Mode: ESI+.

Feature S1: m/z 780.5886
strong (>30%): 389.2397 392.2100 [C22H33O4P+•]
medium (5-30%): 762.5042 780.5864 [C45H83NO7P+ precursor]
A weak lead: PE 40:3, C45H84NO8P, [M+H-H2O]+. Estimated probability 0.64. It comes off at 22.8 min.

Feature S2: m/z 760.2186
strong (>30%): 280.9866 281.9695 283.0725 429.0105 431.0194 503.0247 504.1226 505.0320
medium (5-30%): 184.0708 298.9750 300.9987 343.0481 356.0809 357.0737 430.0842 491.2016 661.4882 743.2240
Likely siloxane background ion. This scan alone may not settle the call. Estimated probability 0.93. It comes off at 22.7 min.

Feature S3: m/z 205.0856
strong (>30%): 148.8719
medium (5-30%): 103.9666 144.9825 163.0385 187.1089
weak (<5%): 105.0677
Ion formula probably C12H13O3+. This scan alone may not settle the call. Some main peaks are unassigned, so the spectrum may be mixed. It comes off at 22.4 min.

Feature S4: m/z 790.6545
strong (>30%): 262.2529 [C18H32N+] 264.2683 [C18H34N+]
medium (5-30%): 184.0732 250.2529 [C17H32N+] 280.2634 [C18H34NO+] 612.6073 [C42H78NO+]
weak (<5%): 610.5920 [C42H76NO+] 628.6028 [C42H78NO2+]
A weak lead: HexCer 42:3;O2, C48H89NO8, [M+H-H2O]+. Estimated probability 0.57. It comes off at 22.5 min.

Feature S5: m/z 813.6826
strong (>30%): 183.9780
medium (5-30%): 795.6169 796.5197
Ion formula probably C47H94N2O6P+. This scan alone may not settle the call. It comes off at 23.5 min.

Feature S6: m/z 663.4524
strong (>30%): 608.4116
medium (5-30%): 551.3570 552.3346 [C34H49O4P+•] 607.6173 629.5373 647.5284
weak (<5%): 646.5552
Likely Tris(2,4-di-tert-butylphenyl)phosphate, CC(C)(C)c1ccc(OP(=O)(Oc2ccc(C(C)(C)C)cc2C(C)(C)C)Oc2ccc(C(C)(C)C)cc2C(C)(C)C)c(C(C)(C)C)c1 (C42H63O4P, [M+H]+). Class: Organic phosphoric acids and derivatives. This scan alone may not settle the call. Estimated probability 0.77. It comes off at 22.2 min.
Ranked candidates for C42H63O4P [M+H]+: Tris(2,4-di-tert-butylphenyl)phosphate, CC(C)(C)c1ccc(OP(=O)(Oc2ccc(C(C)(C)C)cc2C(C)(C)C)Oc2ccc(C(C)(C)C)cc2C(C)(C)C)c(C(C)(C)C)c1 77% | none of these 23%

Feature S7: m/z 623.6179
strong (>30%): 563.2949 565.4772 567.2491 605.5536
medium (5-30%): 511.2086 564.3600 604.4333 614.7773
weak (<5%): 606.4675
Likely inorganic or metal-containing ion. This scan alone may not settle the call. Estimated probability 0.78. It comes off at 22.9 min.

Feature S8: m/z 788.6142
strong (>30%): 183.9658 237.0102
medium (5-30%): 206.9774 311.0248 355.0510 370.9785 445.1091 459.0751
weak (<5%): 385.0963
Ion formula probably C44H87NO8P+. It comes off at 22.3 min.

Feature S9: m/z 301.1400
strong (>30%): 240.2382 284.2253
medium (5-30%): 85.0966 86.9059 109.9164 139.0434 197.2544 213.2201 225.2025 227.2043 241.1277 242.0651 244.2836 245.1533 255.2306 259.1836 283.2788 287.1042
The ion is C16H22NaO4+. This ion alone may not settle the call. It comes off at 22.8 min.

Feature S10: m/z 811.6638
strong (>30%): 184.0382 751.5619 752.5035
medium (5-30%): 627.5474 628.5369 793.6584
Ion formula probably C47H92N2O6P+. This scan alone may not settle the call. Some main peaks are unassigned, so the spectrum may be mixed. It comes off at 22.1 min.

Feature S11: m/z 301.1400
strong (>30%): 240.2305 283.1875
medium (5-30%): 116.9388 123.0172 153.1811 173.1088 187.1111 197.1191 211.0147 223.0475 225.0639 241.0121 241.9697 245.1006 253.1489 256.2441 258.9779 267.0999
The ion is C16H22NaO4+. This ion alone may not settle the call. It comes off at 23.3 min.

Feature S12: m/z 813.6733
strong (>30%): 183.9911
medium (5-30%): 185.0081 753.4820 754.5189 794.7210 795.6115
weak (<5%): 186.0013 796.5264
A weak lead: SM 42:3;O2, C47H91N2O6P, [M+H]+. What was isolated is the M+2 isotope of that ion. Estimated probability 0.63. It comes off at 22.2 min.

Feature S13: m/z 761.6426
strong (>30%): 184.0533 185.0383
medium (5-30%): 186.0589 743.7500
Ion formula probably C43H88N2O6P+. What was isolated is the M+2 isotope of that ion. It comes off at 22.1 min.

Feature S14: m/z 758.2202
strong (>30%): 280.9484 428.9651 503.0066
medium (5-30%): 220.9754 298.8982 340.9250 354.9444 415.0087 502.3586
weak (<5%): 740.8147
Likely siloxane background ion. This scan alone may not settle the call. Estimated probability 0.93. It comes off at 22.6 min.

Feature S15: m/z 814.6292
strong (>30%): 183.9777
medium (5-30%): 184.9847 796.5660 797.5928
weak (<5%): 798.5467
The ion is C46H89NO8P+. This scan alone may not settle the call. It comes off at 22.2 min.

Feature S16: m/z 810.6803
strong (>30%): 792.6440 [C48H88O8+•]
medium (5-30%): 630.6241 648.6044 751.5900
weak (<5%): 750.5135
Ion formula probably C48H92NO8+. Estimated probability 0.82. It comes off at 23.5 min.

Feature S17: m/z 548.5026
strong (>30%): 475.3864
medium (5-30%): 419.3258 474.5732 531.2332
The ion is C35H66NO3+. This scan alone may not settle the call. Some main peaks are unassigned, so the spectrum may be mixed. It comes off at 23.2 min.

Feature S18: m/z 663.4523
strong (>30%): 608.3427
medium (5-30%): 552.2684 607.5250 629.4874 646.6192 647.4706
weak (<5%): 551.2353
The ion is C42H64O4P+. This scan alone may not settle the call. Some main peaks are unassigned, so the spectrum may be mixed. It comes off at 22.9 min.

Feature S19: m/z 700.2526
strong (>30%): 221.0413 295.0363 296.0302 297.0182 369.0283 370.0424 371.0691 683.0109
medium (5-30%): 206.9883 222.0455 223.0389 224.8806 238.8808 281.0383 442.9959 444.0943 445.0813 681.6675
Likely siloxane background ion. This scan alone may not settle the call. Estimated probability 0.93. It comes off at 23.1 min.

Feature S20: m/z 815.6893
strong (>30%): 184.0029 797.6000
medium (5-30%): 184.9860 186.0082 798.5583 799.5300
Ion formula probably C47H94N2O6P+. What was isolated is the M+2 isotope of that ion. It comes off at 23.3 min.

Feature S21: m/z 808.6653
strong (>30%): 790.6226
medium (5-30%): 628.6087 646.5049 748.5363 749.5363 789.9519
Ion formula probably C48H90NO8+. Some main peaks are unassigned, so the spectrum may be mixed. It comes off at 22.5 min.

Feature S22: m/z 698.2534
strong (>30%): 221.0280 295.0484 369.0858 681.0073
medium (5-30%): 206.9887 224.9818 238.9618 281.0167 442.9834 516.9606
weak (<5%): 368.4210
Likely siloxane background ion. This scan alone may not settle the call. Estimated probability 0.93. It comes off at 23.0 min.

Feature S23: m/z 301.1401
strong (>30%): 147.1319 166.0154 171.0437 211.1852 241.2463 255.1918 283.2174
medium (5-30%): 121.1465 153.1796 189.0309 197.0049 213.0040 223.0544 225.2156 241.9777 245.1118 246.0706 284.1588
The ion is C16H22NaO4+. This ion alone may not settle the call. It comes off at 22.4 min.

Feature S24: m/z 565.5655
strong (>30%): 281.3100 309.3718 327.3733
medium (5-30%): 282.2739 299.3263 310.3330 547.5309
The ion is C36H73N2O2+. This scan alone may not settle the call. It comes off at 22.8 min.

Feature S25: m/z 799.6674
strong (>30%): 184.0039 [C6H5N2O3P+•]
medium (5-30%): 781.6440
weak (<5%): 739.6603
Likely the lipid SM 41:2;O2 (C46H91N2O6P, [M+H]+). This scan alone may not settle the call. Estimated probability 0.89. It comes off at 22.7 min.

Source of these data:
Organism or sample type: Homo sapiens
Acquired on: LTQ Velos ETD
Run details: material: cerebrospinal fluid; clinical group: undiagnosed disease patient or family member; method: lipidomics LC-MS/MS positive mode
Data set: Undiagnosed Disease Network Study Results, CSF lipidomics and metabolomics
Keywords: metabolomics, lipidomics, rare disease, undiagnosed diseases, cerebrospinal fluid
